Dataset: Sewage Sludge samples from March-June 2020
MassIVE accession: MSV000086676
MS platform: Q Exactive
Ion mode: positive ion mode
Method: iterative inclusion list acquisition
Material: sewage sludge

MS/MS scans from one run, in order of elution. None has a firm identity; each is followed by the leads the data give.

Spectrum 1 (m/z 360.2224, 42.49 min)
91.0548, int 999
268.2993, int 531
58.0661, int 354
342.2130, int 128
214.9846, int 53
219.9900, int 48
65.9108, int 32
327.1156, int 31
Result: Neutral losses: H2O to 342.2130. Low-mass fragments fit 91.0548 C7H7+.

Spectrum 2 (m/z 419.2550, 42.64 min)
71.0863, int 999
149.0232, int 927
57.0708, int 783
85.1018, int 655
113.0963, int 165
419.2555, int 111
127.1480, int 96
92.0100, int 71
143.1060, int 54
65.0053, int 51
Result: Low-mass fragments fit 127.1480 C9H19+, 113.0963 C7H13O+, 85.1018 C6H13+.

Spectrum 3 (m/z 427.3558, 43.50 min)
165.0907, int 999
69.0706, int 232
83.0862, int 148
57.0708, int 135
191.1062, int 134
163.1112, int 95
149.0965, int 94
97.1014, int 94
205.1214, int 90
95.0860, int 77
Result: Tentatively CC(C)=CCCC(C)=CCCC(C)CCCC1(C)CCc2c(C)c(O)c(C)c(C)c2O1 or a related isomer (C29H46O2, [M+H]+). Likely class: Prenol lipids. Confidence 0.51.
Peak assignments: 57.0708 = C4H9+; 69.0706 = C5H9+; 83.0862 = C6H11+; 95.0860 = C7H11+; 97.1014 = C7H13+; 149.0965 = C10H13O+; 165.0907 = C10H13O2+
Candidates for C29H46O2 [M+H]+, with the chance of each: CC(C)=CCCC(C)=CCCC(C)CCCC1(C)CCc2c(C)c(O)c(C)c(C)c2O1 (0.48); none of these (0.52)

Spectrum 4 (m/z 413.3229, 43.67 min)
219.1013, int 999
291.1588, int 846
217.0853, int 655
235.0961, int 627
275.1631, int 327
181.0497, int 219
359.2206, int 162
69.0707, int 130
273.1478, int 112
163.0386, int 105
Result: Best ion formula, uncertain: C22H46NaO5+. This ion alone may not settle the call.

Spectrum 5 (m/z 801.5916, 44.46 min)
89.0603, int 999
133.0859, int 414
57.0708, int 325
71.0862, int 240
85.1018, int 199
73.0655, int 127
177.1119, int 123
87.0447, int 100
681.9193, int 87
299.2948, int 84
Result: C41H85O14+; most likely C41H84O14 as [M+H]+. No structure assigned. Confidence 0.90.
Peak assignments: 57.0708 = C4H9+; 71.0862 = C5H11+; 73.0655 = C4H9O+; 85.1018 = C6H13+; 87.0447 = C4H7O2+; 89.0603 = C4H9O2+; 133.0859 = C6H13O3+; 177.1119 = C8H17O4+; 299.2948 = C19H39O2+
Candidates for C41H84O14 [M+H]+, with the chance of each: CCCCCCCCCCCCCCCOCCOCCOCCOCCOCCOCCOCCOCCOCCOCCOCCOCCOCCO (0.30); none of these (0.70)

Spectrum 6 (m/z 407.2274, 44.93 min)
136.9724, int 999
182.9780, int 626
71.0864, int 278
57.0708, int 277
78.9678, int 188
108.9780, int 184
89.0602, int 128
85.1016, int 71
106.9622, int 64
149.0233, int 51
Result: C20H39O4S2+; most likely C20H38O4S2 as [M+H]+. No structure assigned. Confidence 0.89.
Peak assignments: 57.0708 = C4H9+; 71.0864 = C5H11+; 78.9678 = CH3S2+; 85.1016 = C6H13+; 106.9622 = C2H3OS2+; 108.9780 = C2H5OS2+; 136.9724 = C3H5O2S2+; 182.9780 = C4H7O4S2+
Candidates for C20H38O4S2 [M+H]+, with the chance of each: CCCCC(CC)COC(=O)CSSCC(=O)OCC(CC)CCCC (0.40); CC(C)CCCCCOC(=O)CSSCC(=O)OCCCCCC(C)C (0.06); octyl 2-[(2-octoxy-2-oxoethyl)disulfanyl]acetate, CCCCCCCCOC(=O)CSSCC(=O)OCCCCCCCC (0.04); none of these (0.50)

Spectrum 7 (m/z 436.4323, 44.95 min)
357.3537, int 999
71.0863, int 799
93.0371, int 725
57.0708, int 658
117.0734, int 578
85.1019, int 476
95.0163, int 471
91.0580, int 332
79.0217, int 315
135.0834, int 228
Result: Low-mass fragments fit 85.1019 C6H13+.

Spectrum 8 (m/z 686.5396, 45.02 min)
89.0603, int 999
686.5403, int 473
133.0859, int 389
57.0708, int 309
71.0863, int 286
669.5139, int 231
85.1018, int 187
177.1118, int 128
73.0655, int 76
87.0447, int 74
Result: Tentatively CCCCCCCCCCCCCCCOCCOCCOCCOCCOCCOCCOCCOCCOCCOCCO or a related isomer (C35H72O11, [M+NH4]+). Confidence 0.52.
Peak assignments: 57.0708 = C4H9+; 71.0863 = C5H11+; 73.0655 = C4H9O+; 85.1018 = C6H13+; 87.0447 = C4H7O2+; 89.0603 = C4H9O2+; 133.0859 = C6H13O3+; 177.1118 = C8H17O4+; 686.5403 = C35H76NO11+ precursor
Candidates for C35H72O11 [M+NH4]+, with the chance of each: CCCCCCCCCCCCCCCOCCOCCOCCOCCOCCOCCOCCOCCOCCOCCO (0.40); none of these (0.60)

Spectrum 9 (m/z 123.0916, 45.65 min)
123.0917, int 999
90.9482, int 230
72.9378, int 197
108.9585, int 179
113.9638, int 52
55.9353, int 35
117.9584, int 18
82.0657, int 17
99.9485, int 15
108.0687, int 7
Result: Best ion formula, uncertain: C7H11N2+. The call may need more than this one scan.

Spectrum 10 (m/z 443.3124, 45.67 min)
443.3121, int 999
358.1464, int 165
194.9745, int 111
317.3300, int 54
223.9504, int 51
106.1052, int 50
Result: Composition C23H48KO5+; not identified further. This ion alone may not settle the call.

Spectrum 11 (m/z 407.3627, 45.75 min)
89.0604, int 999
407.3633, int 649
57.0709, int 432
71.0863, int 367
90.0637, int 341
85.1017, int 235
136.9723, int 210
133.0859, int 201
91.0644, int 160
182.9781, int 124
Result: Low-mass fragments fit 133.0859 C6H13O3+, 89.0604 C4H9O2+, 85.1017 C6H13+.

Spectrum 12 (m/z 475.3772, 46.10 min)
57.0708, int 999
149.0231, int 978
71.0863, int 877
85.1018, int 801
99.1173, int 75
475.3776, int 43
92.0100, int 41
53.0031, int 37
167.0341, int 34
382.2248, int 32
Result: C30H51O4+; most likely C30H50O4 as [M+H]+. No structure assigned. Confidence 0.88.
Peak assignments: 57.0708 = C4H9+; 71.0863 = C5H11+; 85.1018 = C6H13+; 99.1173 = C7H15+; 149.0231 = C8H5O3+; 475.3776 = C30H51O4+ precursor
Candidates for C30H50O4 [M+H]+, with the chance of each: bis(9-methyldecyl) benzene-1,2-dicarboxylate, CC(C)CCCCCCCCOC(=O)c1ccccc1C(=O)OCCCCCCCCC(C)C (0.15); Diundecyl phthalate, CCCCCCCCCCCOC(=O)c1ccccc1C(=O)OCCCCCCCCCCC (0.07); bis(3,7,7-trimethyloctyl) benzene-1,2-dicarboxylate, CC(CCCC(C)(C)C)CCOC(=O)c1ccccc1C(=O)OCCC(C)CCCC(C)(C)C (0.05); none of these (0.73)

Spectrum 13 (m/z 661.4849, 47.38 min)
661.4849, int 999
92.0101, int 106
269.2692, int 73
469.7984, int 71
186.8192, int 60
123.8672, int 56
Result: Composition C34H70NaO10+; not identified further. This ion alone may not settle the call.

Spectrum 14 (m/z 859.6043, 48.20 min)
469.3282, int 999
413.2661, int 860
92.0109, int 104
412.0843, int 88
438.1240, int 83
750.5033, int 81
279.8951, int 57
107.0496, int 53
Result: Composition C52H84NaO8+; not identified further. This ion alone may not settle the call.

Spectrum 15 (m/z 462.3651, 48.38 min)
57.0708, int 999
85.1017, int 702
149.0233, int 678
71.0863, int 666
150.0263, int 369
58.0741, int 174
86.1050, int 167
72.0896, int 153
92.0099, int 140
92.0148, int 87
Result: C29H49O4+; most likely C29H48O4 as [M+H]+. No structure assigned. What was isolated is the M+1 isotope of that ion. Confidence 0.87.

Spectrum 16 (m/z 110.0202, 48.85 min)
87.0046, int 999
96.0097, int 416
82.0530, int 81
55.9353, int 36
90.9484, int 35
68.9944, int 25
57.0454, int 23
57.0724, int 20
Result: Likely magnesium adduct ion: MgC2H4N3O+. Confidence 0.92.

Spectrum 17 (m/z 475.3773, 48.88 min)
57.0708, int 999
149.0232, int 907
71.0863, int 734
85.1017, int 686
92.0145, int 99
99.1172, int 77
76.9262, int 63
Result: C30H51O4+; most likely C30H50O4 as [M+H]+. No structure assigned. Confidence 0.88.
Peak assignments: 57.0708 = C4H9+; 71.0863 = C5H11+; 85.1017 = C6H13+; 99.1172 = C7H15+; 149.0232 = C8H5O3+
Candidates for C30H50O4 [M+H]+, with the chance of each: bis(9-methyldecyl) benzene-1,2-dicarboxylate, CC(C)CCCCCCCCOC(=O)c1ccccc1C(=O)OCCCCCCCCC(C)C (0.15); Diundecyl phthalate, CCCCCCCCCCCOC(=O)c1ccccc1C(=O)OCCCCCCCCCCC (0.07); bis(3,7,7-trimethyloctyl) benzene-1,2-dicarboxylate, CC(CCCC(C)(C)C)CCOC(=O)c1ccccc1C(=O)OCCC(C)CCCC(C)(C)C (0.05); none of these (0.73)

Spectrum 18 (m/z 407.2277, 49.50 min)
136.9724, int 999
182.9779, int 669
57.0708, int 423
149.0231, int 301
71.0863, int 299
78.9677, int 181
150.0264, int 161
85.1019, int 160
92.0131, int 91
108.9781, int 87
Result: C20H39O4S2+; most likely C20H38O4S2 as [M+H]+. No structure assigned. Confidence 0.86.
Peak assignments: 57.0708 = C4H9+; 71.0863 = C5H11+; 78.9677 = CH3S2+; 85.1019 = C6H13+; 108.9781 = C2H5OS2+; 136.9724 = C3H5O2S2+; 182.9779 = C4H7O4S2+
Candidates for C20H38O4S2 [M+H]+, with the chance of each: CCCCC(CC)COC(=O)CSSCC(=O)OCC(CC)CCCC (0.40); CC(C)CCCCCOC(=O)CSSCC(=O)OCCCCCC(C)C (0.06); octyl 2-[(2-octoxy-2-oxoethyl)disulfanyl]acetate, CCCCCCCCOC(=O)CSSCC(=O)OCCCCCCCC (0.04); none of these (0.50)

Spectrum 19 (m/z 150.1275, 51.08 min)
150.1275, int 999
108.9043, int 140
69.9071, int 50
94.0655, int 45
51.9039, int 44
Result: Composition C10H16N+; not identified further.

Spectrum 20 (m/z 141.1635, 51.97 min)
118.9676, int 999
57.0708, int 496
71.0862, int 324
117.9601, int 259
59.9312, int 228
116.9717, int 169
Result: Composition C10H21+; not identified further. Some main peaks are unassigned, so the spectrum may be mixed.

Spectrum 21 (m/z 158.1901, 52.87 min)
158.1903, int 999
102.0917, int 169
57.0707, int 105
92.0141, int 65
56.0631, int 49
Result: Composition C10H24N+; not identified further.
